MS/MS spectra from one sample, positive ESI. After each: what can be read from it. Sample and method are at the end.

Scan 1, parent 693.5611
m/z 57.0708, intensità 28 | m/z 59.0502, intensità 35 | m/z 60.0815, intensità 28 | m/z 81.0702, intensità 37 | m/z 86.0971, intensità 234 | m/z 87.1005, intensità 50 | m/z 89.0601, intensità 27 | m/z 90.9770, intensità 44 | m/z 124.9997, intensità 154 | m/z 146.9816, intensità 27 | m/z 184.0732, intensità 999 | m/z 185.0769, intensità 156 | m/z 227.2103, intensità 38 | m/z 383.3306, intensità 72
Likely the lipid PC O-30:0 (C38H78NO7P, [M+H]+). The selected precursor is its M+1 isotope peak. Confidence 0.71. RT = 1085 s

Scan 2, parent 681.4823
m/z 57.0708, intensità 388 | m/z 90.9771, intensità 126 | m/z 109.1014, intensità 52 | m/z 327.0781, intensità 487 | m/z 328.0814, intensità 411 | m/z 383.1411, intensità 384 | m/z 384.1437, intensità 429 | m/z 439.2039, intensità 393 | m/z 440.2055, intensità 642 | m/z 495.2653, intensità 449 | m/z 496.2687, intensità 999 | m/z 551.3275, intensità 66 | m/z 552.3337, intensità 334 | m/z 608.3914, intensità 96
Best ion formula, uncertain: C42H67NO4P+. The selected precursor is its M+1 isotope peak. RT = 1085 s

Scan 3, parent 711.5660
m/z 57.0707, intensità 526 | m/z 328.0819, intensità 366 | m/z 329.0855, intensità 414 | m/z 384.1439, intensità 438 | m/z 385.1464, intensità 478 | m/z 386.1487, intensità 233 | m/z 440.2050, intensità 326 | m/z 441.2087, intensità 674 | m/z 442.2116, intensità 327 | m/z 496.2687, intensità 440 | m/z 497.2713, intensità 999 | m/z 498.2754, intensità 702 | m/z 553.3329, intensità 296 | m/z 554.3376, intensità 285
Unassigned. RT = 1087 s

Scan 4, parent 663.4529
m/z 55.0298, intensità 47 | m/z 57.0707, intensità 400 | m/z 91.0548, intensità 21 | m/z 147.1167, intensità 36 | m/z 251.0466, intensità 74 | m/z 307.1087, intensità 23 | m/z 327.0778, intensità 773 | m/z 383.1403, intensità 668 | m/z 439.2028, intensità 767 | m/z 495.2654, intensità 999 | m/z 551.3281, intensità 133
Best ion formula, uncertain: C42H64O4P+. Another ion of the same compound would help confirm this. RT = 1087 s

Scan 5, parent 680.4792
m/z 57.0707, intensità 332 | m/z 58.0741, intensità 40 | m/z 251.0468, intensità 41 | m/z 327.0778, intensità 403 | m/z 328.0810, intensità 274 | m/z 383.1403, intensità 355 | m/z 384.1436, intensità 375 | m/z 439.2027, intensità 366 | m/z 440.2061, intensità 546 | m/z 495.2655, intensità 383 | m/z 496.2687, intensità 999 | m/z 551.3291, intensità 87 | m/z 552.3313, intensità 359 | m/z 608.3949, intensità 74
Best ion formula, uncertain: C42H67NO4P+. RT = 1089 s

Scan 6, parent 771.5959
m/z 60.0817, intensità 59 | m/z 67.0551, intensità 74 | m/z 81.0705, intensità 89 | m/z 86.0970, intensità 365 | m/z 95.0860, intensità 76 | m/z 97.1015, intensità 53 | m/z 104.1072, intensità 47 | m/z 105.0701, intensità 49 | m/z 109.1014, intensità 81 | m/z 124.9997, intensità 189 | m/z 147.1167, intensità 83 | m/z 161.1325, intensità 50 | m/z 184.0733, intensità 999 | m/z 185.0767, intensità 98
Fragments with one fitting formula: 109.1014 C8H13+, 97.1015 C7H13+, 95.0860 C7H11+, 86.0970 C5H12N+, 81.0705 C6H9+. RT = 1102 s

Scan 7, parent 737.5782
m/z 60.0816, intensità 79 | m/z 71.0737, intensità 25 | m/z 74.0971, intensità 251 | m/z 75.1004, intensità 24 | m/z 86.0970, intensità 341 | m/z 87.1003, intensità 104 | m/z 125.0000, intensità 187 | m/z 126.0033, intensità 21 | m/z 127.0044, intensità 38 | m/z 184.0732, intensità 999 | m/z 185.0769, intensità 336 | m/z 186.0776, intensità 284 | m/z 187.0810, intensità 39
Fragments with one fitting formula: 86.0970 C5H12N+, 74.0971 C4H12N+. RT = 1113 s

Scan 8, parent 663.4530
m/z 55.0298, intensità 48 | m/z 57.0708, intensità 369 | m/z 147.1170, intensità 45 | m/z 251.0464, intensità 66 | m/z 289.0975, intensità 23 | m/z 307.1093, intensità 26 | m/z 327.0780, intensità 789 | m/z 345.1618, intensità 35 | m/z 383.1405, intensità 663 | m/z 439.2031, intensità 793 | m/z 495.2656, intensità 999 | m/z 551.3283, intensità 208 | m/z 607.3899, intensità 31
The ion is C42H64O4P+. RT = 1129 s

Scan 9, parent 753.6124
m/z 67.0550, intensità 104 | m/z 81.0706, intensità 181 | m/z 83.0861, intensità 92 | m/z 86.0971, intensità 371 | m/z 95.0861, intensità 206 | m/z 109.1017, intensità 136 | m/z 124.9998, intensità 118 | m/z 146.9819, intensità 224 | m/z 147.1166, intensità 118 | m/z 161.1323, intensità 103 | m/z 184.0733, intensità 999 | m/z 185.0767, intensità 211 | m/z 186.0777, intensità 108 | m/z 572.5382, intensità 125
Fragments with one fitting formula: 109.1017 C8H13+, 95.0861 C7H11+, 86.0971 C5H12N+, 83.0861 C6H11+, 81.0706 C6H9+. RT = 1148 s

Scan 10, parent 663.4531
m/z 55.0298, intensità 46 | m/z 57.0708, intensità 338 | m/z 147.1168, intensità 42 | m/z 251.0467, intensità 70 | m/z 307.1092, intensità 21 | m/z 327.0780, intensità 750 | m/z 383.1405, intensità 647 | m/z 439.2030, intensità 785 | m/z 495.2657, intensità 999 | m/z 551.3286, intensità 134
The ion is C42H64O4P+. RT = 1172 s

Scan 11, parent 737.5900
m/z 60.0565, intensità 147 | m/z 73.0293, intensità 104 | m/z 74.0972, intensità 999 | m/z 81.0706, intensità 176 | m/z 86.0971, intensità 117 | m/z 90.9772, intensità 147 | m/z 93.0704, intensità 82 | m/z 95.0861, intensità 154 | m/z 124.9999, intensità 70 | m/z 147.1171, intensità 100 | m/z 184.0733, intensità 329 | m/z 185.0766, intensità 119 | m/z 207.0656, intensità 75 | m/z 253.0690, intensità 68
Fragments with one fitting formula: 95.0861 C7H11+, 93.0704 C7H9+, 86.0971 C5H12N+, 81.0706 C6H9+, 74.0972 C4H12N+. RT = 1173 s

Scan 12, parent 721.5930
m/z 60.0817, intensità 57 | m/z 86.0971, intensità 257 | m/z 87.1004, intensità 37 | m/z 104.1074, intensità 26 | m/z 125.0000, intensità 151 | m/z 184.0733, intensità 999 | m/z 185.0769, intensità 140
The ion is C40H83NO7P+. Class: Glycerophospholipids. The selected precursor is its M+1 isotope peak. Confidence 0.98. RT = 1181 s

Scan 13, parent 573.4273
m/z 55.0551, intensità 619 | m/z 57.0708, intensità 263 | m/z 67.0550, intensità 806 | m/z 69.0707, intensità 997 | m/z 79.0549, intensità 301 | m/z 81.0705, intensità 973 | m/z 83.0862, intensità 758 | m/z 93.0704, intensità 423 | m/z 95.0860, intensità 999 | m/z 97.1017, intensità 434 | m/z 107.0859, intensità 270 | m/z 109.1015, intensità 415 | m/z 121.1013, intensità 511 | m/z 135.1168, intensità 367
Fragments with one fitting formula: 109.1015 C8H13+, 107.0859 C8H11+, 97.1017 C7H13+, 95.0860 C7H11+, 93.0704 C7H9+, 83.0862 C6H11+, 81.0705 C6H9+, 79.0549 C6H7+. RT = 1185 s

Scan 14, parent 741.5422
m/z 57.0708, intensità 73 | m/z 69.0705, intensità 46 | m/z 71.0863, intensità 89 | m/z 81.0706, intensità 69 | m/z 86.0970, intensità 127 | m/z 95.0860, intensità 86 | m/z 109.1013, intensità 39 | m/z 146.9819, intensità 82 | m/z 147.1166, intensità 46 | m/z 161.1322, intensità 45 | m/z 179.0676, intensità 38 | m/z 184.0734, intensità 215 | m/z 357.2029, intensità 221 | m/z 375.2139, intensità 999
Fragments with one fitting formula: 95.0860 C7H11+, 86.0970 C5H12N+, 81.0706 C6H9+, 71.0863 C5H11+. RT = 1187 s

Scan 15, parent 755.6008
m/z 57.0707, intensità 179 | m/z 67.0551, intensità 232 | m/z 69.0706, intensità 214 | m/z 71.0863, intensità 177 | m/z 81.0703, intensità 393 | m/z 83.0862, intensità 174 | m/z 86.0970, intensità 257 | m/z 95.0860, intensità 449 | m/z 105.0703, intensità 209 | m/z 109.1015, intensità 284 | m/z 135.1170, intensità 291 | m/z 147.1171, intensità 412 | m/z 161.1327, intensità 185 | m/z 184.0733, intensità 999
Fragments with one fitting formula: 109.1015 C8H13+, 105.0703 C8H9+, 95.0860 C7H11+, 86.0970 C5H12N+, 83.0862 C6H11+, 81.0703 C6H9+, 69.0706 C5H9+. RT = 1187 s

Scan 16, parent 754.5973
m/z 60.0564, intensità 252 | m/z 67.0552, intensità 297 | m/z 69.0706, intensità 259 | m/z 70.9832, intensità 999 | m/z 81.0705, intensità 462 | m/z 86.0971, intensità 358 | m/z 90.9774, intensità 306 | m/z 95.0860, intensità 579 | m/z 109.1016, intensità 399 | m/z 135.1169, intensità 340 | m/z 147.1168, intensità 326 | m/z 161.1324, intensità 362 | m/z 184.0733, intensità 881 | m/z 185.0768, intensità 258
Fragments with one fitting formula: 109.1016 C8H13+, 95.0860 C7H11+, 86.0971 C5H12N+, 81.0705 C6H9+, 69.0706 C5H9+. RT = 1193 s

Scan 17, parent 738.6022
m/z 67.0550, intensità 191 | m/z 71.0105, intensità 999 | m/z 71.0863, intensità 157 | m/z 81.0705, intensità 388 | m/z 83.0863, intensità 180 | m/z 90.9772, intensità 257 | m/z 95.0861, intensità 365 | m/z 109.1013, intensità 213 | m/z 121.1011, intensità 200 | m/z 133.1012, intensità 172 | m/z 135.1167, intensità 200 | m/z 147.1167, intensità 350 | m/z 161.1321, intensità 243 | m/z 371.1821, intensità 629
Fragments with one fitting formula: 109.1013 C8H13+, 95.0861 C7H11+, 83.0863 C6H11+, 81.0705 C6H9+, 71.0863 C5H11+. RT = 1194 s

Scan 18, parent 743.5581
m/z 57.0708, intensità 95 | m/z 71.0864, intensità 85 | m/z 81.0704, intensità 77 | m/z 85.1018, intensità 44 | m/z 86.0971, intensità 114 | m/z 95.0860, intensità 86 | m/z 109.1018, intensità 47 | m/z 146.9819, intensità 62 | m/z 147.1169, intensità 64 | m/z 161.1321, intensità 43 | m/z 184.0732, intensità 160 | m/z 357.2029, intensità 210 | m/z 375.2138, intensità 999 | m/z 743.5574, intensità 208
Fragments with one fitting formula: 95.0860 C7H11+, 86.0971 C5H12N+, 81.0704 C6H9+. RT = 1197 s

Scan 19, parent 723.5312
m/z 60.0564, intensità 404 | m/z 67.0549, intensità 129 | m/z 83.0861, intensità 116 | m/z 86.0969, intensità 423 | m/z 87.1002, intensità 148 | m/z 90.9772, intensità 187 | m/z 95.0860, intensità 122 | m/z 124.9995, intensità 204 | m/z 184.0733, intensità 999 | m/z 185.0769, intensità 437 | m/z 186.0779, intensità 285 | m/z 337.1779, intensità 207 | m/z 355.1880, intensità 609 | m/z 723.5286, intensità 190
Fragments with one fitting formula: 95.0860 C7H11+, 86.0969 C5H12N+, 83.0861 C6H11+, 67.0549 C5H7+. RT = 1198 s

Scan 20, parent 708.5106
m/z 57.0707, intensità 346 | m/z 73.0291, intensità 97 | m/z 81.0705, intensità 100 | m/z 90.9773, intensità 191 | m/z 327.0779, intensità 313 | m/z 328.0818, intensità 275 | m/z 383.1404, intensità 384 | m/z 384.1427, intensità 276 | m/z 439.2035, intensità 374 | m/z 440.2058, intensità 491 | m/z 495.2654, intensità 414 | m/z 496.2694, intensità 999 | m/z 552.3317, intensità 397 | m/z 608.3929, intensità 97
Fragments with one fitting formula: 81.0705 C6H9+, 73.0291 C3H5O2+. RT = 1204 s

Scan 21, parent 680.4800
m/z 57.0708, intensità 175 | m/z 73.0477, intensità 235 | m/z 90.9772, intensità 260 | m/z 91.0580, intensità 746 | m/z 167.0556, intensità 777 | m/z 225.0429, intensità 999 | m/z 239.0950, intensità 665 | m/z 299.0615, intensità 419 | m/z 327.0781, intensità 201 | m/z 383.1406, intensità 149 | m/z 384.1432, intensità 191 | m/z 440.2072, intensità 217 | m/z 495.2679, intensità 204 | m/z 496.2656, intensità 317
The ion is C42H67NO4P+. Another ion of the same compound would help confirm this. RT = 1204 s

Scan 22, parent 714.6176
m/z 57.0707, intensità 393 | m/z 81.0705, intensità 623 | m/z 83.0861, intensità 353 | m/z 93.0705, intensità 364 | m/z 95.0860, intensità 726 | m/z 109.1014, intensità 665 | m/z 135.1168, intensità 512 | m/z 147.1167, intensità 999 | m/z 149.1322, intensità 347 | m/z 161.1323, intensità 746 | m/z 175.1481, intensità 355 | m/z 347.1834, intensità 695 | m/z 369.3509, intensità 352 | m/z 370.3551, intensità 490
Likely the lipid CE 22:6 (C49H76O2, [M+NH4]+). Confidence 0.76. RT = 1221 s.
Assigned peaks: 57.0707: C4H9+; 81.0705: C6H9+; 83.0861: C6H11+; 93.0705: C7H9+; 95.0860: C7H11+; 109.1014: C8H13+; 175.1481: C13H19+

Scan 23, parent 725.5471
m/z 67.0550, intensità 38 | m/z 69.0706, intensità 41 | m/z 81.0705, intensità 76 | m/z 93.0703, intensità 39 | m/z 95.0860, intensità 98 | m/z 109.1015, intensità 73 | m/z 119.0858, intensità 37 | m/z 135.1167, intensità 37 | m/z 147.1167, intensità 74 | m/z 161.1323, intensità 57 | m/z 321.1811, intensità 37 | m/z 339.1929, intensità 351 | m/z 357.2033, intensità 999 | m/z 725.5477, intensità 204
The ion is C40H79NaO7P+. Another ion of the same compound would help confirm this. RT = 1223 s

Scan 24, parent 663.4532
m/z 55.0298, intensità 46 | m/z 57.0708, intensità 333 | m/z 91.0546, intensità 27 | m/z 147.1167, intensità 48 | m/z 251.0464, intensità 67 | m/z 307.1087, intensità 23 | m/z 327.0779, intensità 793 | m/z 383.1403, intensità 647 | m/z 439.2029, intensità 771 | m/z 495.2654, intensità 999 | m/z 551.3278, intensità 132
The ion is C42H64O4P+. RT = 1225 s

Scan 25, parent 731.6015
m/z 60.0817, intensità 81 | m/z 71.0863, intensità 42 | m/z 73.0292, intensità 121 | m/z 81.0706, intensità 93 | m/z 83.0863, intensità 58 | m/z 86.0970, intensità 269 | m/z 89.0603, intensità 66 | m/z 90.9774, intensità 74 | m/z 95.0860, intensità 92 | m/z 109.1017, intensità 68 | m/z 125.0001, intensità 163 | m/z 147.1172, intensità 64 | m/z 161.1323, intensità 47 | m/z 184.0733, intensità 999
Fragments with one fitting formula: 109.1017 C8H13+, 95.0860 C7H11+, 89.0603 C4H9O2+, 86.0970 C5H12N+, 83.0863 C6H11+, 81.0706 C6H9+, 73.0292 C3H5O2+. RT = 1226 s

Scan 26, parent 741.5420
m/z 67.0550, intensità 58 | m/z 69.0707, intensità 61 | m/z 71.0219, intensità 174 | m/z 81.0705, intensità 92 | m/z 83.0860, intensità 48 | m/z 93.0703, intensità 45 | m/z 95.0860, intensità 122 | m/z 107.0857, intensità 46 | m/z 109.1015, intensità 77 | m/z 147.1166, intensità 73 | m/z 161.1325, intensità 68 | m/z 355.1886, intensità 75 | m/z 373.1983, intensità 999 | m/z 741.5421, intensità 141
Fragments with one fitting formula: 109.1015 C8H13+, 95.0860 C7H11+, 81.0705 C6H9+, 67.0550 C5H7+. RT = 1230 s

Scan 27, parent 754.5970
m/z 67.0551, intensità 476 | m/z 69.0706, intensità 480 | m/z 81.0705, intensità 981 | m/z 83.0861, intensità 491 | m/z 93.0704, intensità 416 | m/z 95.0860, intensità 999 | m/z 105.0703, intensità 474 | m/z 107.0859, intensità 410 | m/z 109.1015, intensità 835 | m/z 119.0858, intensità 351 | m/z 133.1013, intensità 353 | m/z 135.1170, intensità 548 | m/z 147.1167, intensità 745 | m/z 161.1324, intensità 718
Tentative formulas, best first: C47H80NO6+ (score 0.77, explains 71%). Assuming C47H80NO6+: peaks explained: 119.0858 C9H11+, 109.1015 C8H13+, 107.0859 C8H11+, 105.0703 C8H9+, 95.0860 C7H11+, 93.0704 C7H9+, 83.0861 C6H11+, 81.0705 C6H9+, 69.0706 C5H9+, 67.0551 C5H7+. RT = 1232 s

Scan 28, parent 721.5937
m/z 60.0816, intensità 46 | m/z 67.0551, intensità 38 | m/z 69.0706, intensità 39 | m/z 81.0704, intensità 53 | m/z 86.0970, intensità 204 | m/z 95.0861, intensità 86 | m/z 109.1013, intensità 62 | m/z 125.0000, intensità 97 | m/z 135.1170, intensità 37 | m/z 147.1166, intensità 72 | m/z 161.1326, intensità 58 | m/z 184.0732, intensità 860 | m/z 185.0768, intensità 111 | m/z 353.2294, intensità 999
Fragments with one fitting formula: 109.1013 C8H13+, 95.0861 C7H11+, 86.0970 C5H12N+, 81.0704 C6H9+. RT = 1234 s

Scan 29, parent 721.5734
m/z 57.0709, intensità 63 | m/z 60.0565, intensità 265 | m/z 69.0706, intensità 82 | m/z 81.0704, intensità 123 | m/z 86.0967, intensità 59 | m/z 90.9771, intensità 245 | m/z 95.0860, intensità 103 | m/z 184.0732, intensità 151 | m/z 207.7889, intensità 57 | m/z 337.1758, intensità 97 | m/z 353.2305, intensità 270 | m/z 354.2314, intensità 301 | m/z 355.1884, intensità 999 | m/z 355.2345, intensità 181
Fragments with one fitting formula: 95.0860 C7H11+, 86.0967 C5H12N+, 81.0704 C6H9+, 69.0706 C5H9+. RT = 1236 s

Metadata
Organism listed for the study: Homo sapiens
Mass spectrometer: Q Exactive Plus
Dataset: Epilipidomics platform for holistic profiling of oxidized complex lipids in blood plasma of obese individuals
